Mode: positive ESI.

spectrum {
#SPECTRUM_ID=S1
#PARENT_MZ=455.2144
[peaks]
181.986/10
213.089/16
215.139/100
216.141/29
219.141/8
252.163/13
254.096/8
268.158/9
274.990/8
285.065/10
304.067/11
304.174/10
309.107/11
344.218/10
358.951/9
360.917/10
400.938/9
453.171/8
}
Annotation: C20H31N4O8+; most likely C20H30N4O8 as [M+H]+. No structure assigned. This scan alone may not settle the call. Estimated probability 0.85. Observed at 139 s.
Assigned peaks: 213.089 = C12H11N3O+• | 215.139 = C10H19N2O3+ | 252.163 = C17H20N2+• | 309.107 = C14H17N2O6+
Possible structures (probability): CC(C)C(NC(=O)C1CCCN1C(=O)C(CCC(=O)O)NC(=O)C1CCC(=O)N1)C(=O)O as [M+H]+ (in silico): 0.16 | CC(C)C(NC(=O)C1CCCN1C(=O)C(CCC(=O)O)NC(=O)C(N)CCC(=O)O)C(=O)O as [M+H-H2O]+ (in silico): 0.03 | other: 0.81

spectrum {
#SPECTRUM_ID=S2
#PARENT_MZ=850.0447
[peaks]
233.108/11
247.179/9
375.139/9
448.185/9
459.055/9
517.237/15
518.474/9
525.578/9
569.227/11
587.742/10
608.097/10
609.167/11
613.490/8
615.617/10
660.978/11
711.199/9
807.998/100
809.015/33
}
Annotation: Best ion formula, uncertain: C36H25KN7O10S3+. Estimated probability 0.57. Observed at 193 s.
Assigned peaks: 233.108 = C16H13N2+ | 609.167 = C35H25N6O3S+ | 807.998 = C33H19KN7O10S3+ loss of C3H6 | 809.015 = C34H22KN6O10S3+ loss of C2H3N

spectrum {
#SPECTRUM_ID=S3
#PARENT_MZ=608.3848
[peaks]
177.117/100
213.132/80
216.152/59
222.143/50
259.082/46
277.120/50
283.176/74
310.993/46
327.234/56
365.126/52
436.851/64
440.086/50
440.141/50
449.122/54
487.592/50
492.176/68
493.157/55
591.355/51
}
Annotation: Best ion formula, uncertain: C26H58NO14+. This scan alone may not settle the call. Some main peaks are unassigned, so the spectrum may be mixed. Observed at 202 s.

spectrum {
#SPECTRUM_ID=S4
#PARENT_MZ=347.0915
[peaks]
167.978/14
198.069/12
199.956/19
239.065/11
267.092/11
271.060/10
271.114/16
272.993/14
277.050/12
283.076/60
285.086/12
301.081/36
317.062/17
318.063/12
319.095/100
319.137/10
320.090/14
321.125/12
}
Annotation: Best ion formula, uncertain: C21H15O5+. Observed at 192 s.

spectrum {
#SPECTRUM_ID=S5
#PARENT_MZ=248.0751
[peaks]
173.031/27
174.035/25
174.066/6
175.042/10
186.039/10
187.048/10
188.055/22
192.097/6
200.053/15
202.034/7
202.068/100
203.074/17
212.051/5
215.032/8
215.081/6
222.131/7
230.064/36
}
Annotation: C13H14NO2S+; most likely C13H13NO2S as [M+H]+. No structure assigned. This scan alone may not settle the call. Estimated probability 0.87. Observed at 306 s.
Assigned peaks: 200.053 = C12H10NS+ loss of CH4O2 | 202.068 = C12H12NS+ loss of CH2O2 | 230.064 = C13H12NOS+ loss of H2O
Possible structures for C13H13NO2S [M+H]+ (probability): 2-(4-methylquinolin-2-yl)sulfanylpropanoic acid, Cc1cc(SC(C)C(=O)O)nc2ccccc12: 0.20 | other: 0.80

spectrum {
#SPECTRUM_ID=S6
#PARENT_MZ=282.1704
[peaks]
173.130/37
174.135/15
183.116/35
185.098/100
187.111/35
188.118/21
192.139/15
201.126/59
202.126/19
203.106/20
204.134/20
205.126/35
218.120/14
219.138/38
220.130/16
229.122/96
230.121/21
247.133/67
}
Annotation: C15H24NO4+; most likely C15H20O4 as [M+NH4]+. No structure assigned. Observed at 239 s.

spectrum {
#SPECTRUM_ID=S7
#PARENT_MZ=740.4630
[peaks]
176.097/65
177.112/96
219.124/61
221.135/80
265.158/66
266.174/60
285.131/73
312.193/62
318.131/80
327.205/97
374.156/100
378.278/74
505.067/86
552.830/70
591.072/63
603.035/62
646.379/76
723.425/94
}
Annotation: Best ion formula, uncertain: C32H70NO17+. This scan alone may not settle the call. Observed at 214 s.

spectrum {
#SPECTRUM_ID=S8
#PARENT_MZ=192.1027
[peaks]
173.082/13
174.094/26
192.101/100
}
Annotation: Best ion formula, uncertain: C11H14NO2+. This scan alone may not settle the call. Observed at 149 s.

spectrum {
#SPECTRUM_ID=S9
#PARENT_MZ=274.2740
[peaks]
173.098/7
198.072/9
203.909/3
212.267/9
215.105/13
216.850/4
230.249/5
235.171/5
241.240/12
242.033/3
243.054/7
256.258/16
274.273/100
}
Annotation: Best ion formula, uncertain: C16H36NO2+. Observed at 322 s.

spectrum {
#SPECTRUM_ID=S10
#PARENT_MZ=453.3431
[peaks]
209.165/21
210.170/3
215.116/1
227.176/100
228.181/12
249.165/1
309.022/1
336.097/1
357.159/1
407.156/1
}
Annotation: Best ion formula, uncertain: C24H45N4O4+. Estimated probability 0.74. Observed at 82 s.
Assigned peaks: 209.165 = C12H21N2O+ | 227.176 = C12H23N2O2+

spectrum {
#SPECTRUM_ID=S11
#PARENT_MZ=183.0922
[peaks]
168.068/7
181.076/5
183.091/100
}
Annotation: C12H11N2+; most likely C12H10N2 as [M+H]+. No structure assigned. This scan alone may not settle the call. Estimated probability 0.81. Observed at 174 s.
Assigned peaks: 168.068 = C11H8N2+• | 183.091 = C12H11N2+ precursor
Possible structures for C12H10N2 [M+H]+ (probability): 2-[(E)-2-pyridin-2-ylethenyl]pyridine, C(=Cc1ccccn1)c1ccccn1: 0.07 | Harman, Cc1nccc2c1[nH]c1ccccc12: 0.05 | other: 0.88

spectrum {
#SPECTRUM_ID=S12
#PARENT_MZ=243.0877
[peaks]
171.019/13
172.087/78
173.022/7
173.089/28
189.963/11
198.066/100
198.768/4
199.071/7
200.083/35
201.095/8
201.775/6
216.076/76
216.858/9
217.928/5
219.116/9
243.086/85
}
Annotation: Mass differences fit HCN to 216.076, HNCO to 200.083, CH3NO to 198.066. Formula candidates: C12H11N4O2+ (score 0.82, explains 51%). If right, neutral C12H10N4O2, [M+H]+. If C12H11N4O2+: fragment formulas: 216.076 C11H10N3O2+, 200.083 C11H10N3O+, 198.066 C11H8N3O+, 172.087 C10H10N3+. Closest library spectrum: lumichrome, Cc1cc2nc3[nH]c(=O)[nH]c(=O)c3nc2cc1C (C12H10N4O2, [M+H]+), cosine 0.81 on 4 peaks; too weak to name it. Observed at 209 s.

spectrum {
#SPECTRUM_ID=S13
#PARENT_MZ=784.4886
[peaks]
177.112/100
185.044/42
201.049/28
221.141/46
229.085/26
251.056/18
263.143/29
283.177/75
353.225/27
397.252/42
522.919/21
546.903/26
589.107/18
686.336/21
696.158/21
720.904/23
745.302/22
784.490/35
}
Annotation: Best ion formula, uncertain: C34H74NO18+. Observed at 218 s.

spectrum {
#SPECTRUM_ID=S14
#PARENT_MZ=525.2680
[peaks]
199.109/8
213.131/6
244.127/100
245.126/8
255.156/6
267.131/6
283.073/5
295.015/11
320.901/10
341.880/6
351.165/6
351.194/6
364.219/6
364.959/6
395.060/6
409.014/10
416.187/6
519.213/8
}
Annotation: C23H37N6O8+; most likely C23H36N6O8 as [M+H]+. No structure assigned. This scan alone may not settle the call. Estimated probability 0.77. Observed at 162 s.
Assigned peaks: 244.127 = C8H16N6O3+• | 255.156 = C10H19N6O2+ | 351.165 = C16H23N4O5+ | 364.219 = C14H30N5O6+

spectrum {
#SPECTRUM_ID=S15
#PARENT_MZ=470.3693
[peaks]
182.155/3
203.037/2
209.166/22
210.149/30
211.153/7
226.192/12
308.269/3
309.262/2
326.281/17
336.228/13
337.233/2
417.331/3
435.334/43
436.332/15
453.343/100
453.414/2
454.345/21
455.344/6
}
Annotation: C24H48N5O4+; most likely C24H44N4O4 as [M+NH4]+. No structure assigned. Likely class: Lactams. Estimated probability 0.89. Observed at 198 s.
Assigned peaks: 210.149 = C12H20NO2+ | 226.192 = C12H24N3O+ | 336.228 = C20H32O4+• | 435.334 = C24H43N4O3+ loss of H2O + NH3 | 453.343 = C24H45N4O4+ loss of NH3
Possible structures for C24H44N4O4 [M+NH4]+ (probability): O=C1CCCCC(=O)NCCCCCCNC(=O)CCCCC(=O)NCCCCCCN1: 0.45 | O=C1CCCCCNC(=O)CCCCCNC(=O)CCCCCNC(=O)CCCCCN1: 0.05 | other: 0.50

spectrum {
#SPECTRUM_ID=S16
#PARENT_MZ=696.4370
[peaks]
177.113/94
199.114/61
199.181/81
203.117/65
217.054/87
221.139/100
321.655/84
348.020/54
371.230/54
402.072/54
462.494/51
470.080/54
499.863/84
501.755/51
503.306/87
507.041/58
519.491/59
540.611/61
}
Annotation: Best ion formula, uncertain: C30H66NO16+. Some main peaks are unassigned, so the spectrum may be mixed. Observed at 209 s.

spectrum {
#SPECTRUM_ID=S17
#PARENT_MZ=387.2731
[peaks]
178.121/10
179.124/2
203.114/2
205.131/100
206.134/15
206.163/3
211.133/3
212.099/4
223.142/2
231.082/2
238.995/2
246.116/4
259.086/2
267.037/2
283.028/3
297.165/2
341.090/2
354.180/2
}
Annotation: Best ion formula, uncertain: C20H36N4NaO2+. This scan alone may not settle the call. Estimated probability 0.76. Observed at 219 s.
Assigned peaks: 178.121 = C9H14N4+• | 205.131 = C10H18N2NaO+

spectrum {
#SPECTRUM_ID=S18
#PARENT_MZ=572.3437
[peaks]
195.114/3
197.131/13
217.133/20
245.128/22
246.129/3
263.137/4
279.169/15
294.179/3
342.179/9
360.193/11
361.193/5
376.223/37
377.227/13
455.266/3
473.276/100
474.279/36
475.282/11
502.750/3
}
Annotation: Best ion formula, uncertain: C30H46N5O6+. This scan alone may not settle the call. Estimated probability 0.69. Observed at 232 s.
Assigned peaks: 217.133 = C13H17N2O+ | 245.128 = C14H17N2O2+ | 279.169 = C15H23N2O3+ | 342.179 = C19H24N3O3+ | 376.223 = C20H30N3O4+ | 473.276 = C25H37N4O5+ loss of C5H9NO

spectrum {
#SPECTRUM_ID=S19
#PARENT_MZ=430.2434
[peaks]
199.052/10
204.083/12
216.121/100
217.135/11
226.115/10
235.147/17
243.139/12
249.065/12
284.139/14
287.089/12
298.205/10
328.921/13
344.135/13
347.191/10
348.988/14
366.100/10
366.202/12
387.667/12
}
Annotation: Best ion formula, uncertain: C21H36NO8+. This scan alone may not settle the call. Observed at 195 s.

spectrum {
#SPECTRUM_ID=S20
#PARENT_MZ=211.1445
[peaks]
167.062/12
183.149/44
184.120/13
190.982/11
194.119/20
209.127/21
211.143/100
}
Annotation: Best ion formula, uncertain: C11H19N2O2+. Observed at 175 s.

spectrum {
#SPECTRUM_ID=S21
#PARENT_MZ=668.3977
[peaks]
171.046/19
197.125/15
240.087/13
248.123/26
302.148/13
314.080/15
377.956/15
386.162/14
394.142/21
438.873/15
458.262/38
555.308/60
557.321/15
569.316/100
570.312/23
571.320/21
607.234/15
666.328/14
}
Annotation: Best ion formula, uncertain: C31H54N7O9+. This scan alone may not settle the call. Estimated probability 0.76. Observed at 186 s.
Assigned peaks: 197.125 = C5H17N4O4+ | 248.123 = C9H18N3O5+ | 386.162 = C10H24N7O9+ | 557.321 = C29H43N5O6+• | 569.316 = C27H45N4O9+ loss of C4H9N3 | 570.312 = C26H44N5O9+ loss of C5H10N2
Possible structures for C31H53N7O9 [M+H]+ (probability): CCC(C)C(N)C(=O)N1CCCC1C(=O)N1CCCC1C(=O)NC(CC(C)C)C(=O)NC(C(=O)NC(CCC(N)=O)C(=O)O)C(C)O: 0.15 | other: 0.85

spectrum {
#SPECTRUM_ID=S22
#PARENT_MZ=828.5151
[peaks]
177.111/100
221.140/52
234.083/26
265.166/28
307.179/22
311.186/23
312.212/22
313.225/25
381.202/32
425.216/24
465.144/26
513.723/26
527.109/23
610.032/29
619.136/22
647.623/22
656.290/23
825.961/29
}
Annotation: Best ion formula, uncertain: C36H78NO19+. Observed at 222 s.

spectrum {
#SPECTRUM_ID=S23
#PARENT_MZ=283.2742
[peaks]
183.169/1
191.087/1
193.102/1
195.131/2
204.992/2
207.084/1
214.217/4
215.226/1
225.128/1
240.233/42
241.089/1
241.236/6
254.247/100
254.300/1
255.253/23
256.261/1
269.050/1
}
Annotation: Best ion formula, uncertain: C17H35N2O+. This scan alone may not settle the call. Estimated probability 0.89. Observed at 326 s.
Assigned peaks: 214.217 = C13H28NO+ loss of C4H7N | 240.233 = C15H30NO+ loss of C2H5N | 254.247 = C16H32NO+ loss of CH3N

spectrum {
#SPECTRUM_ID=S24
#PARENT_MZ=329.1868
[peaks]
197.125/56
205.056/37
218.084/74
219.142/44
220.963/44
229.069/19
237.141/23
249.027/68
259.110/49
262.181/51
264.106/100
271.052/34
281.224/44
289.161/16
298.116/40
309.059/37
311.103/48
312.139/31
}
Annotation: Best ion formula, uncertain: C19H25N2O3+. This scan alone may not settle the call. Some main peaks are unassigned, so the spectrum may be mixed. Observed at 208 s.

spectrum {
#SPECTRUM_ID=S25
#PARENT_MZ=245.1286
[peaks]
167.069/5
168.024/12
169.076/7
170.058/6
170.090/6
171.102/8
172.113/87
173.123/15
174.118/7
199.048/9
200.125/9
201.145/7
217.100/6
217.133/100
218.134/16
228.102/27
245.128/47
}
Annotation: Mass differences fit NH3 to 228.102, CO to 217.133. Formula candidates: C14H17N2O2+ (score 0.98, explains 44%). If C14H17N2O2+: fragments: 228.102 C14H14NO2+, 217.133 C13H17N2O+, 172.113 C12H14N+, 169.076 C11H9N2+. Observed at 191 s.

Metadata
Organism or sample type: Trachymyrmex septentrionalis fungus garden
Acquired on: maXis
Run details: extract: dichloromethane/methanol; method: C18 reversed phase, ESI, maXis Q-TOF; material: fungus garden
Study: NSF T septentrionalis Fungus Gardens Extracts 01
